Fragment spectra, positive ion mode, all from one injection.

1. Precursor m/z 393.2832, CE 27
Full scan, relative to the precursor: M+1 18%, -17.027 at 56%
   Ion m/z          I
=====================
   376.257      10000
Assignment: Ion formula probably C21H37N4O3+. This ion alone may not settle the call. Estimated probability 0.69. Elutes at 1.0 min.
Peak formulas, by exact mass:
- 376.257 C21H34N3O3+ (loss of NH3)

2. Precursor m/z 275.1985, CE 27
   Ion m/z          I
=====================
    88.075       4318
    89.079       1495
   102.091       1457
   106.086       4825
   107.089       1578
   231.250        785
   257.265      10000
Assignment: Ion formula probably C18H27O2+. This scan alone may not settle the call. The spectrum may be mixed. Elutes at 1.0 min.

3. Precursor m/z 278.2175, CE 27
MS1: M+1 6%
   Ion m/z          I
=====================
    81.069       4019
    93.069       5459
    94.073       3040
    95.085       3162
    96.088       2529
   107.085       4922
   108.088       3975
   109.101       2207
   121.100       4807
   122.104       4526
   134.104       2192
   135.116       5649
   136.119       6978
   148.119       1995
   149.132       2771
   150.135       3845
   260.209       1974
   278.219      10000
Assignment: Ion formula probably C18H29O2+. What was isolated is the M+1 isotope of that ion. Elutes at 1.0 min.

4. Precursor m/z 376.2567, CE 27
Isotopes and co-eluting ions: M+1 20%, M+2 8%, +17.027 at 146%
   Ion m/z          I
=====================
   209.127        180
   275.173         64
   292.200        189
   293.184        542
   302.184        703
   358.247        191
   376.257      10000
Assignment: [M+H]+ of C21H33N3O3, probably CC(C)(C)C(=O)Nc1cc(NC(=O)C(C)(C)C)cc(NC(=O)C(C)(C)C)c1. Likely class: Benzene and substituted derivatives. Estimated probability 0.76. Elutes at 1.1 min.
Candidates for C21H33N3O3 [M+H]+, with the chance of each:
- CC(C)(C)C(=O)Nc1cc(NC(=O)C(C)(C)C)cc(NC(=O)C(C)(C)C)c1 76%
- something else 24%
Peak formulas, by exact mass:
- 209.127 C11H17N2O2+ (loss of C10H17NO)
- 275.173 C16H23N2O2+ (piece *c1cc(NC(=O)C(C)(C)C)cc(NC(=O)C(C)(C)C)c1)
- 292.200 C16H26N3O2+ (piece *Nc1cc(NC(=O)C(C)(C)C)cc(NC(=O)C(C)(C)C)c1)
- 293.184 C16H25N2O3+ (loss of C5H9N)
- 302.184 C17H24N3O2+ (loss of C4H10O)
- 358.247 C21H32N3O2+ (loss of H2O)
- 376.257 C21H34N3O3+ (precursor)

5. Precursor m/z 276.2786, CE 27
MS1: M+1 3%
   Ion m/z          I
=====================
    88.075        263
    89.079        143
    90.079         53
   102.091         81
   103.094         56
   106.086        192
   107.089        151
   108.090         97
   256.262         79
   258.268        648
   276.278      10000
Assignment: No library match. Formula: undetermined. Precursor loses H2O to 258.268. Elutes at 1.1 min.

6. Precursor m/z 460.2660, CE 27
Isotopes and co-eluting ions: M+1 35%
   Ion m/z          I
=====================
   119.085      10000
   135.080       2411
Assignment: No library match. Tentative formulas, best first: C26H38NO6+ 0.21. Fragments with one fitting formula: 119.085 C9H11+. Elutes at 1.1 min.

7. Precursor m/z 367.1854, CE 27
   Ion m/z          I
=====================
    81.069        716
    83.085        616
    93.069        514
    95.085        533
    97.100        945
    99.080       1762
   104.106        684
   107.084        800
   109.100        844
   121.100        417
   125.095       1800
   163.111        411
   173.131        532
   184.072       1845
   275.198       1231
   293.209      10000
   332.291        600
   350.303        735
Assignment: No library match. Formula: undetermined. Fragments with one fitting formula: 109.100 C8H13+, 104.106 C5H14NO+, 97.100 C7H13+, 95.085 C7H11+, 93.069 C7H9+, 83.085 C6H11+, 81.069 C6H9+. The spectrum may be mixed. Elutes at 1.1 min.

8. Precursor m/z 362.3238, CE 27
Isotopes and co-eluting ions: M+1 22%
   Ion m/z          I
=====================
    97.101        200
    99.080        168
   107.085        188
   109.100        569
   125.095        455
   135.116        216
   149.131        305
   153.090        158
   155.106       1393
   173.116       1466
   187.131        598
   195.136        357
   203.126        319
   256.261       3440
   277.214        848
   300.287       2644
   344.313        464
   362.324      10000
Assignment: Ion formula probably C20H44NO4+. Estimated probability 0.73. Elutes at 1.1 min.
Peak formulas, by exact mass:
- 97.101 C7H13+
- 99.080 C6H11O+
- 107.085 C8H11+
- 109.100 C8H13+
- 125.095 C8H13O+
- 135.116 C10H15+
- 149.131 C11H17+
- 153.090 C9H13O2+
- 155.106 C9H15O2+
- 173.116 C9H17O3+ (loss of C11H27NO)
- 187.131 C10H19O3+ (loss of C10H25NO)
- 195.136 C12H19O2+ (loss of C8H25NO2)
- 256.261 C16H34NO+ (loss of C4H10O3)
- 300.287 C18H38NO2+ (loss of C2H6O2)
- 344.313 C20H42NO3+ (loss of H2O)
- 362.324 C20H44NO4+ (precursor)

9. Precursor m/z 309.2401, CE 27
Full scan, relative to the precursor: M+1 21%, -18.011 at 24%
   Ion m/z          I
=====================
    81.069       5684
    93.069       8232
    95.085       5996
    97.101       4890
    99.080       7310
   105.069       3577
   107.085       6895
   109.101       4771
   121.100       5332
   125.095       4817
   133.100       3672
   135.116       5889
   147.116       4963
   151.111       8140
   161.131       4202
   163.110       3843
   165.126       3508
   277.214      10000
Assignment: Likely the lipid FA 18:3;O methyl ester (C19H32O3, [M+H]+). Estimated probability 0.72. Elutes at 1.1 min.
Peak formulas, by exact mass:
- 81.069 C6H9+
- 93.069 C7H9+
- 95.085 C7H11+
- 97.101 C7H13+
- 99.080 C6H11O+
- 105.069 C8H9+
- 107.085 C8H11+
- 109.101 C8H13+
- 121.100 C9H13+ (loss of C10H20O3)
- 125.095 C8H13O+ (loss of C11H20O2)
- 133.100 C10H13+ (loss of C9H20O3)
- 135.116 C10H15+ (loss of C9H18O3)
- 147.116 C11H15+ (loss of C8H18O3)
- 151.111 C10H15O+ (loss of C9H18O2)
- 161.131 C12H17+ (loss of C7H16O3)
- 163.110 C11H15O+ (loss of C8H18O2)
- 165.126 C11H17O+ (loss of C8H16O2)
- 277.214 C18H29O2+ (loss of CH4O)

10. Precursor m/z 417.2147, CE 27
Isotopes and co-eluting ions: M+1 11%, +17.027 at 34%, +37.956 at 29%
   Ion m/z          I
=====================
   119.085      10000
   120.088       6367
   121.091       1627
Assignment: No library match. Tentative formulas, best first: C19H34N2O6P+ 0.12. Fragments with one fitting formula: 119.085 C9H11+. Elutes at 1.1 min.

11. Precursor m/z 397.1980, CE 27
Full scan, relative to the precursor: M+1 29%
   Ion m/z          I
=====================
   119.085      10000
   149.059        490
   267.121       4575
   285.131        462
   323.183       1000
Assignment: Ion formula C24H29O5+; adduct and structure open. This scan alone may not settle the call. Estimated probability 0.94. Elutes at 1.1 min.
Candidates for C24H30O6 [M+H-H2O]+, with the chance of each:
- Dimethyldibenzylidene sorbitol, Cc1ccc(C2OC3COC(c4ccc(C)c(C)c4)OC3C(C(O)CO)O2)cc1C 17%
- Cc1ccc(C)c(C2OC3COC(c4cc(C)ccc4C)OC3C(C(O)CO)O2)c1 6%
- something else 77%
Peak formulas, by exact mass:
- 119.085 C9H11+
- 149.059 C9H9O2+
- 267.121 C14H19O5+ (loss of C10H10)

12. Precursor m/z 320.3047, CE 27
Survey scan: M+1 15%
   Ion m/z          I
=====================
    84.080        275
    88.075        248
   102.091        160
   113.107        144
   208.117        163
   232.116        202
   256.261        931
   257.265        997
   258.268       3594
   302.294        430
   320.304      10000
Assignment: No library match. Formula: undetermined. Precursor loses H2O to 302.294. Fragments with one fitting formula: 88.075 C4H10NO+, 84.080 C5H10N+. Elutes at 1.1 min.

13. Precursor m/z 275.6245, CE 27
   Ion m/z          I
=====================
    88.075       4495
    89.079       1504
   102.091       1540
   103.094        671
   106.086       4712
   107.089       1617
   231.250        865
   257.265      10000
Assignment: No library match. Formula: undetermined. The spectrum may be mixed. Elutes at 1.1 min.

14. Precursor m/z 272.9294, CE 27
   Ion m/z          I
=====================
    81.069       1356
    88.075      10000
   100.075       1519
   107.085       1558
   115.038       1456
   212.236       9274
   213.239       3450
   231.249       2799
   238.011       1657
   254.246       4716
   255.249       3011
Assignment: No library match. Formula: undetermined. Elutes at 1.2 min.

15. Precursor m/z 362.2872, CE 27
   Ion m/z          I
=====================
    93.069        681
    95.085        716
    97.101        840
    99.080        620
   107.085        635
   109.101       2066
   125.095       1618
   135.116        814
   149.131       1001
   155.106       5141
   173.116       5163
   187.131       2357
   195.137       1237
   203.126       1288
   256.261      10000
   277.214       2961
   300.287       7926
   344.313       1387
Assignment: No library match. Tentative formulas, best first: C19H40NO5+ 0.41. Fragments with one fitting formula: 149.131 C11H17+, 135.116 C10H15+, 109.101 C8H13+, 107.085 C8H11+, 97.101 C7H13+, 95.085 C7H11+, 93.069 C7H9+. The spectrum may be mixed. Elutes at 1.2 min.

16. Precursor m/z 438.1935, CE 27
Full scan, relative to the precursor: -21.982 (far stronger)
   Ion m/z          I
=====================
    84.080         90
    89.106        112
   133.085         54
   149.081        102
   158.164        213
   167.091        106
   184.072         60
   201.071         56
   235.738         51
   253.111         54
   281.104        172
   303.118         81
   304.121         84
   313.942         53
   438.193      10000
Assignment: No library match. Formula: undetermined. Fragments with one fitting formula: 158.164 C8H20N3+, 89.106 C4H13N2+, 84.080 C5H10N+. Elutes at 1.2 min.

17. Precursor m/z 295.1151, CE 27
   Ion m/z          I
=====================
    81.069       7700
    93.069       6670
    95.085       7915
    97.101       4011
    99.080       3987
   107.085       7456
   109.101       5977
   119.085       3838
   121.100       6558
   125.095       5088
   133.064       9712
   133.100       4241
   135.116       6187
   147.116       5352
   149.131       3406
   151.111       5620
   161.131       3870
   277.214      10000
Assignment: Ion formula probably C15H19O6+. Estimated probability 0.50. The spectrum may be mixed. Elutes at 1.2 min.
Peak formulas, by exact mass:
- 81.069 C6H9+
- 93.069 C7H9+
- 95.085 C7H11+
- 97.101 C7H13+ (loss of C8H6O6)
- 99.080 C6H11O+ (loss of C9H8O5)
- 107.085 C8H11+ (loss of C7H8O6)
- 109.101 C8H13+ (loss of C7H6O6)
- 119.085 C9H11+ (loss of C6H8O6)
- 121.100 C9H13+ (loss of C6H6O6)
- 125.095 C8H13O+ (loss of C7H6O5)
- 133.064 C9H9O+ (loss of C6H10O5)
- 133.100 C10H13+ (loss of C5H6O6)
- 135.116 C10H15+ (loss of C5H4O6)
- 147.116 C11H15+ (loss of C4H4O6)
- 149.131 C11H17+ (loss of C4H2O6)
- 151.111 C10H15O+ (loss of C5H4O5)
- 161.131 C12H17+ (loss of C3H2O6)

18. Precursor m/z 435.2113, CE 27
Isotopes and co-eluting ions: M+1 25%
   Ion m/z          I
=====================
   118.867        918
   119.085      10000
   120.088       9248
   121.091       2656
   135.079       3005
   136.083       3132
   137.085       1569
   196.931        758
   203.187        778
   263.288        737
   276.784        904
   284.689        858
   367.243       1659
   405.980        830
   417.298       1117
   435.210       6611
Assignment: Ion formula probably C22H36KO6+. This ion alone may not settle the call. Elutes at 1.2 min.

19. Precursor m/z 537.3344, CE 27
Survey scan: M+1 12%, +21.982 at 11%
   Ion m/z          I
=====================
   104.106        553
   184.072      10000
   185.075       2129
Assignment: Tentatively the lipid PC 18:1 (C26H50NO8P, [M+H]+). What was isolated is the M+1 isotope of that ion. Estimated probability 0.53. Elutes at 1.2 min.

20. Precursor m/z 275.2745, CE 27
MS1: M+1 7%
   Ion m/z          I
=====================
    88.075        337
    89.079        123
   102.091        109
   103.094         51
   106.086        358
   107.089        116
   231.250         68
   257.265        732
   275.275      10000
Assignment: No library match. Formula: undetermined. Elutes at 1.2 min.

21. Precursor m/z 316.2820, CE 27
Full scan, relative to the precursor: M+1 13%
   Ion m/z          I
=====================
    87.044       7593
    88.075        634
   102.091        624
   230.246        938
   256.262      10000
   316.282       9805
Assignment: Tentatively 2-[dodecyl(2-hydroxyethyl)amino]ethyl acetate, CCCCCCCCCCCCN(CCO)CCOC(C)=O or a related isomer (C18H37NO3, [M+H]+). Estimated probability 0.59. Elutes at 1.2 min.
Candidates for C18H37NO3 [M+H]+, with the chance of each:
- 2-[dodecyl(2-hydroxyethyl)amino]ethyl acetate, CCCCCCCCCCCCN(CCO)CCOC(C)=O 59%
- something else 41%
Peak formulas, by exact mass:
- 87.044 C4H7O2+
- 88.075 C4H10NO+
- 102.091 C5H12NO+
- 230.246 C14H32NO+ (loss of C4H6O2)
- 256.262 C16H34NO+ (loss of C2H4O2)
- 316.282 C18H38NO3+ (precursor)

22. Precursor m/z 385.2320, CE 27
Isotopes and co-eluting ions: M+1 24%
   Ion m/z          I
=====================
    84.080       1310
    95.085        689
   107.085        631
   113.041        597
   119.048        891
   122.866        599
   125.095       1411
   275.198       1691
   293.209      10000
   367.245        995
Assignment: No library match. Tentative formulas, best first: C19H33N2O6+ 0.33. Fragments with one fitting formula: 107.085 C8H11+, 95.085 C7H11+, 84.080 C5H10N+. Elutes at 1.2 min.

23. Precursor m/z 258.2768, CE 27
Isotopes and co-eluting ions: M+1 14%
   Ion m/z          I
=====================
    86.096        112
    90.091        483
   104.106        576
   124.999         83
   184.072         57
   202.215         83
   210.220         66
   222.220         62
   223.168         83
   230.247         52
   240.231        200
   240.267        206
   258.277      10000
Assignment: Ion formula probably C16H36NO+. Estimated probability 0.78. Elutes at 1.2 min.
Peak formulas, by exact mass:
- 86.096 C5H12N+ (loss of C11H24O)
- 90.091 C4H12NO+ (loss of C12H24)
- 104.106 C5H14NO+ (loss of C11H22)
- 202.215 C12H28NO+ (loss of C4H8)
- 210.220 C14H28N+ (loss of C2H8O)
- 230.247 C14H32NO+ (loss of C2H4)
- 240.267 C16H34N+ (loss of H2O)
- 258.277 C16H36NO+ (precursor)

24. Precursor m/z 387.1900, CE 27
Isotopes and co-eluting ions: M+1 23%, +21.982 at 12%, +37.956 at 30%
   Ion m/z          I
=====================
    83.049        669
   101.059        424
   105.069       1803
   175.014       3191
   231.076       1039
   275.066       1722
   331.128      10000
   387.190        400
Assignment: Ion formula probably C21H27N2O5+. This scan alone may not settle the call. Estimated probability 0.75. Elutes at 1.2 min.
Peak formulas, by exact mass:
- 83.049 C5H7O+
- 101.059 C5H9O2+
- 105.069 C8H9+
- 231.076 C12H11N2O3+ (loss of C9H16O2)
- 275.066 C13H11N2O5+ (loss of C8H16)
- 331.128 C17H19N2O5+ (loss of C4H8)
- 387.190 C21H27N2O5+ (precursor)

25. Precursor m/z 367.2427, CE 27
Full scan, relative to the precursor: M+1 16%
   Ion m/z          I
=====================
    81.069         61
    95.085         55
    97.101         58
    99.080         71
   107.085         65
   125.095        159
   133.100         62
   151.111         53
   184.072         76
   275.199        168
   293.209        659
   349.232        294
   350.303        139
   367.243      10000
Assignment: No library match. Tentative formulas, best first: C19H36NaO5+ 0.16. Precursor loses H2O to 349.232. Fragments with one fitting formula: 133.100 C10H13+, 107.085 C8H11+, 97.101 C7H13+, 95.085 C7H11+, 81.069 C6H9+. Elutes at 1.2 min.

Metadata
Organism or sample type: Helicoverpa armigera
Mass spectrometer: Thermo Fusion Tribrid Orbitrap
Run details: time: late response (48 h); medium: artificial diet; treatment: artificial diet (control); material: whole larvae; method: positive mode; chromatography: Reversed phase; ACQUITY UPLC HSS T3 (100 x 2.1mm,1.8um)
Study: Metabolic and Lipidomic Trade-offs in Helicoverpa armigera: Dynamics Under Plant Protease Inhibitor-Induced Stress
